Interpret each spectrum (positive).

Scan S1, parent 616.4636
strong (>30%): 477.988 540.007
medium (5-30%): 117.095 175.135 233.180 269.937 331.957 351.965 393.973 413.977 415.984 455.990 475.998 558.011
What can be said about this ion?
Tentative composition C30H66NO11+. This scan alone may not settle the call. Some main peaks are unassigned, so the spectrum may be mixed. It comes off at 5.0 min.

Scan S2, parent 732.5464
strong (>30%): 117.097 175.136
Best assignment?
Composition C36H78NO13+; not identified further. This scan alone may not settle the call. Some main peaks are unassigned, so the spectrum may be mixed. It comes off at 5.3 min.

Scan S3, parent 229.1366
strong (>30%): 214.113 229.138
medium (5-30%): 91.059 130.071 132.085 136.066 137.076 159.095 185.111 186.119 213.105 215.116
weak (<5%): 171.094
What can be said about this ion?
Candidate ion formulas, none certain: C11H21N2OS+ (67% of fragment height). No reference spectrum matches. It comes off at 4.4 min.

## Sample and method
Source: Staphylococcus aureus
Acquired on: maXis
Preparation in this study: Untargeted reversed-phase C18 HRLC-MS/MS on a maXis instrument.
Method: RP-C18 untargeted HRLC-MS/MS, maXis
Medium: CA-MHB
Dataset: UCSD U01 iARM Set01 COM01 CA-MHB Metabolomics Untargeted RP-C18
